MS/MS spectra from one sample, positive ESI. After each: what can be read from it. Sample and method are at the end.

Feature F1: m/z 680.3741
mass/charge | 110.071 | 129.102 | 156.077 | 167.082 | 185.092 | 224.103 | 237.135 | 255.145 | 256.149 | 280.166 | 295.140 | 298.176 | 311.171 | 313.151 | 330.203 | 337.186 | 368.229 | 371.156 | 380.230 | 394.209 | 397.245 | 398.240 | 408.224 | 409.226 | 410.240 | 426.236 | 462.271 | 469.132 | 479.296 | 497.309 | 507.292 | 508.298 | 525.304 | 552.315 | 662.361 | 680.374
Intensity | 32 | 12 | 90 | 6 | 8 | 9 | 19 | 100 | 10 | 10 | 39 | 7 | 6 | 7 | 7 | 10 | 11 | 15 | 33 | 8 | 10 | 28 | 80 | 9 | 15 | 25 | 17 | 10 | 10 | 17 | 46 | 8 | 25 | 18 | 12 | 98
assignment | C5H8N3+ | C6H13N2O+ | C6H10N3O2+ | C8H11N2O2+ | C8H13N2O3+ | C10H14N3O3+ | C11H17N4O2+ | C11H19N4O3+ | - | C14H22N3O3+ | - | C14H24N3O4+ | - | - | - | - | - | - | - | - | - | - | - | - | - | - | - | - | - | C23H41N6O6+ | C24H39N6O6+ | - | C24H41N6O7+ | C25H42N7O7+ | C30H48N9O8+ (loss of H2O) | C30H50N9O9+ (precursor)
Assignment: Likely formula C30H49N9O9 ([M+H]+, ion C30H50N9O9+). Retention 1.6 min.

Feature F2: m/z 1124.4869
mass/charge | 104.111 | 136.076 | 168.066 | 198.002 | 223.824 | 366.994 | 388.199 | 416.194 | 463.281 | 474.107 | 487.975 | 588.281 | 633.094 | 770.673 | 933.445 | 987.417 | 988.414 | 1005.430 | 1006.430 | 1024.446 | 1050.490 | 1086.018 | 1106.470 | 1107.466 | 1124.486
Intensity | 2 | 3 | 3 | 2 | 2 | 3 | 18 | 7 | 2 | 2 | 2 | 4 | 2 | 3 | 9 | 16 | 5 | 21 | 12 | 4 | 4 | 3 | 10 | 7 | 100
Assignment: Precursor loses C2H2O3 to 1050.490. By mass alone: 168.066 C8H10NO3+, 136.076 C8H10NO+. Retention 1.7 min.

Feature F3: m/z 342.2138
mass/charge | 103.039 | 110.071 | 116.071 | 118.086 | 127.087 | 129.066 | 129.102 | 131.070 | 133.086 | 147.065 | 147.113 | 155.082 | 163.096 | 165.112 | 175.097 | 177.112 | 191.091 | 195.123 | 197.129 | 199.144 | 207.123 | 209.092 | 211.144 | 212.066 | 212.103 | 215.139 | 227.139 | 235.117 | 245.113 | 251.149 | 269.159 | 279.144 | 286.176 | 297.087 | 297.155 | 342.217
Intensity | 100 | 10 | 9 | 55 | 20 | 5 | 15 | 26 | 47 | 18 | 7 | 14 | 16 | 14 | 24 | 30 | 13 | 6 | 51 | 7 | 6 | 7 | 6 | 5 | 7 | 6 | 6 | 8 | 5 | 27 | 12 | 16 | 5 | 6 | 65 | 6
assignment | C4H7O3+ | C5H8N3+ | C5H10NO2+ | C5H12NO2+ | C6H11N2O+ | C5H9N2O2+ | C6H13N2O+ | C6H11O3+ | - | C6H11O4+ | C6H15N2O2+ | C7H11N2O2+ | C7H15O4+ | C7H17O4+ | C8H15O4+ | - | - | - | C10H17N2O2+ | C10H19N2O2+ | - | C10H13N2O3+ | C11H19N2O2+ | C8H10N3O4+ | C9H14N3O3+ | C10H19N2O3+ | C11H19N2O3+ | - | - | - | - | C13H19N4O3+ (loss of C2H9NO) | C13H24N3O4+ (loss of C2H4N2) | - | - | C15H28N5O4+ (precursor)
Assignment: The ion is C15H28N5O4+. A better scan would help confirm this. Retention 1.7 min.

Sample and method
Sample origin: Pseudomonas sp. GM102
Acquired on: Q Exactive
Medium: R2A
Material: culture supernatant
Extract: methanol-water (1:1)
Strain: Pseudomonas sp. GM102
Method: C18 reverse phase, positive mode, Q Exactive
Dataset: Populus trees 153 microbial isolates
